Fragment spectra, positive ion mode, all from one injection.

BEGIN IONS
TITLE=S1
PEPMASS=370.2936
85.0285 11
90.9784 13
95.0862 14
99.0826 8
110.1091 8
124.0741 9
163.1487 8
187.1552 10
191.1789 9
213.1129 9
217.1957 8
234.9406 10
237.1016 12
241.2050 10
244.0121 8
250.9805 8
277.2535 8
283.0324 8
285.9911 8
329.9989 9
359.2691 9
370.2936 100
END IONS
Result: Ion formula probably C21H40NO4+. A better scan would help confirm this. tR 5.3 min.

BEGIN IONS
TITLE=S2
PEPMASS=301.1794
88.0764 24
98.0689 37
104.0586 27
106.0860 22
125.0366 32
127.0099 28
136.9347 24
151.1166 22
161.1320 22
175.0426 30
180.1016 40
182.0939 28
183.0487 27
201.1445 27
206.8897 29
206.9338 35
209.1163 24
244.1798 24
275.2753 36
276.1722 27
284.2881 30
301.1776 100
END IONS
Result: Ion formula probably C17H26NaO3+. Another ion of the same compound would help confirm this. Much of the strong signal is not assigned to this ion. tR 5.3 min.

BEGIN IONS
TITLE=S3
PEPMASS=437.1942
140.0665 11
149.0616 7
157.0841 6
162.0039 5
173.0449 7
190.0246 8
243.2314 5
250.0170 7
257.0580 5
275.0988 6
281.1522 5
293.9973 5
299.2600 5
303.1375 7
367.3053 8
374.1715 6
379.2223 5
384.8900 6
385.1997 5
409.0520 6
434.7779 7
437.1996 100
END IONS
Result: Ion formula probably C24H30NaO6+. A better scan would help confirm this. tR 5.4 min.

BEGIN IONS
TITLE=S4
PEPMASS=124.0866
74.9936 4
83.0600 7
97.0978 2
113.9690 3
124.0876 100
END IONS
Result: Ion formula probably C6H10N3+. tR 5.4 min.

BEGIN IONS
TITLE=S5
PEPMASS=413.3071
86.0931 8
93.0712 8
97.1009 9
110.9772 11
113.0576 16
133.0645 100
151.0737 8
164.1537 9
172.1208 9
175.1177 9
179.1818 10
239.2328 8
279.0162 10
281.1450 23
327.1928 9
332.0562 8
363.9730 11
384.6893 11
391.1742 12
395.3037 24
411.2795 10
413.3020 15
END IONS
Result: The ion is C27H41O3+. A better scan would help confirm this. (p = 0.92). tR 5.4 min.
Peak assignments: m/z 93.0712 C7H9+; m/z 97.1009 C7H13+; m/z 133.0645 C9H9O+; m/z 179.1818 C13H23+

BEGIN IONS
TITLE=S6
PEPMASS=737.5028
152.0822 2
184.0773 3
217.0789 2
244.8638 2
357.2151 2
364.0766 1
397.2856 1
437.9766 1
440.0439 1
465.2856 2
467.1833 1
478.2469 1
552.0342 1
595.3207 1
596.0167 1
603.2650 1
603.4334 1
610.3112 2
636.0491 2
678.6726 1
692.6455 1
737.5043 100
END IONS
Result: Ion formula probably C36H74NaO13+. Another ion of the same compound would help confirm this. tR 5.4 min.

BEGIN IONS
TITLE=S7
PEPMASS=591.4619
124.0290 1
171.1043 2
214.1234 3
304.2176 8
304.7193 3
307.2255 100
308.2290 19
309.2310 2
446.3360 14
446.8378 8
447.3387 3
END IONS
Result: Ion formula probably C34H64NaO6+. (p = 0.70). tR 5.5 min.

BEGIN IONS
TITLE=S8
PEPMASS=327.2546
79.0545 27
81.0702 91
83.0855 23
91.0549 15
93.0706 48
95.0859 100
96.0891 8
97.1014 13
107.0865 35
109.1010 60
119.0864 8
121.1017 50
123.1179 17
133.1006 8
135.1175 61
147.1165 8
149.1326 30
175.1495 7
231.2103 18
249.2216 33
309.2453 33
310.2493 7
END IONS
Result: Likely formula C19H34O4 ([M+H]+, ion C19H35O4+). (p = 0.82). tR 5.5 min.
Peak assignments: m/z 79.0545 C6H7+; m/z 81.0702 C6H9+; m/z 83.0855 C6H11+; m/z 91.0549 C7H7+; m/z 93.0706 C7H9+; m/z 95.0859 C7H11+; m/z 97.1014 C7H13+; m/z 107.0865 C8H11+; m/z 109.1010 C8H13+; m/z 119.0864 C9H11+; m/z 121.1017 C9H13+; m/z 123.1179 C9H15+; m/z 133.1006 C10H13+; m/z 135.1175 C10H15+; m/z 147.1165 C11H15+; m/z 149.1326 C11H17+; m/z 175.1495 C13H19+; m/z 231.2103 C17H27+ (loss of C2H8O4); m/z 249.2216 C17H29O+ (loss of C2H6O3); m/z 309.2453 C19H33O3+ (loss of H2O)
Candidates for C19H34O4 [M+H]+, with the chance of each: Avocadyne Acetate, C#CCCCCCCCCCCCC(O)CC(O)COC(C)=O (30%); 1,2-dihydroxyheptadec-16-yn-4-yl acetate, C#CCCCCCCCCCCCC(CC(O)CO)OC(C)=O (5%); none of these (65%)

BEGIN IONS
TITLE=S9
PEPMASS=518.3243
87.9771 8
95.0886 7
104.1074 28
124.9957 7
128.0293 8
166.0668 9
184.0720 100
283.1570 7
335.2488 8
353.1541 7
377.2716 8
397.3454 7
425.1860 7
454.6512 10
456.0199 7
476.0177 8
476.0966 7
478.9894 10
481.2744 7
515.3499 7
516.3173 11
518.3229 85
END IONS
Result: The ion is C26H49NO7P+. tR 5.6 min.

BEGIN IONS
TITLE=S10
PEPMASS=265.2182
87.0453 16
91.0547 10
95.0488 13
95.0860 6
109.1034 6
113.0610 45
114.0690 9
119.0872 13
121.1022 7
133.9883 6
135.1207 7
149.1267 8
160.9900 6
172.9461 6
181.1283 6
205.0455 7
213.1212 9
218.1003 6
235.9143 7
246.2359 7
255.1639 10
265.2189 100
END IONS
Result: Ion formula probably C17H29O2+. A better scan would help confirm this. (p = 0.87). tR 5.6 min.
Peak assignments: m/z 87.0453 C4H7O2+; m/z 91.0547 C7H7+; m/z 95.0488 C6H7O+; m/z 95.0860 C7H11+; m/z 109.1034 C8H13+; m/z 113.0610 C6H9O2+; m/z 119.0872 C9H11+; m/z 121.1022 C9H13+; m/z 265.2189 precursor

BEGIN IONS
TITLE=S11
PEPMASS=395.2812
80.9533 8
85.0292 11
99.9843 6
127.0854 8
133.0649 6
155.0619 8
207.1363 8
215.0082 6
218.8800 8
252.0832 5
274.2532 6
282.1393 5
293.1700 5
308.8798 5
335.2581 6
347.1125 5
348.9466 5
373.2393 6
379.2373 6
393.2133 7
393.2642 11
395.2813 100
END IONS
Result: Ion formula probably C21H40NaO5+. Another ion of the same compound would help confirm this. tR 5.6 min.

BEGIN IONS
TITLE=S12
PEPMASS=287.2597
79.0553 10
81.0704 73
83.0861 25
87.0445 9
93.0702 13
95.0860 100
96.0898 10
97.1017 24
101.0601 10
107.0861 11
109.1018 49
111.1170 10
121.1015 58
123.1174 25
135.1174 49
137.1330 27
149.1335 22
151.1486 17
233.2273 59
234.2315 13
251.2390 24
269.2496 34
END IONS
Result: Ion formula probably C17H35O3+. (p = 0.74). tR 5.7 min.
Peak assignments: m/z 79.0553 C6H7+; m/z 81.0704 C6H9+; m/z 83.0861 C6H11+; m/z 87.0445 C4H7O2+; m/z 93.0702 C7H9+; m/z 95.0860 C7H11+; m/z 97.1017 C7H13+; m/z 101.0601 C5H9O2+; m/z 107.0861 C8H11+; m/z 109.1018 C8H13+; m/z 111.1170 C8H15+; m/z 121.1015 C9H13+; m/z 123.1174 C9H15+; m/z 135.1174 C10H15+; m/z 137.1330 C10H17+; m/z 149.1335 C11H17+; m/z 151.1486 C11H19+; m/z 233.2273 C17H29+ (loss of 3 H2O); m/z 251.2390 C17H31O+ (loss of 2 H2O); m/z 269.2496 C17H33O2+ (loss of H2O)

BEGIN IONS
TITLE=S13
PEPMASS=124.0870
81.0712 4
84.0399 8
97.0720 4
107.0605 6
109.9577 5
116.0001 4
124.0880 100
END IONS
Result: Likely formula C6H9N3 ([M+H]+, ion C6H10N3+). tR 5.8 min.

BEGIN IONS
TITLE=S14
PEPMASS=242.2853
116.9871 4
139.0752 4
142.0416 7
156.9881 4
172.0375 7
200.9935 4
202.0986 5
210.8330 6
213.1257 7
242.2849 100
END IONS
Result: The ion is C16H36N+. A better scan would help confirm this. tR 5.9 min.

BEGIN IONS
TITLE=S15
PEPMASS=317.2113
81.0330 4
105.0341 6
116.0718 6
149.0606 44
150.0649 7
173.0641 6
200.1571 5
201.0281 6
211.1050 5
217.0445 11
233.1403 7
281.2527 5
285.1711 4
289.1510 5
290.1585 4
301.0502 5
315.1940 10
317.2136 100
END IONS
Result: Ion formula probably C20H29O3+. A better scan would help confirm this. tR 5.9 min.

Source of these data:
Sample origin: Homo sapiens
Instrument: impact
Run details: material: feces; clinical group: healthy; method: C18 reverse phase, ESI positive, Maxis Impact HD; extract: ethanol-water (9:1); time: day 0
Dataset: Malawi Legume Study
Repository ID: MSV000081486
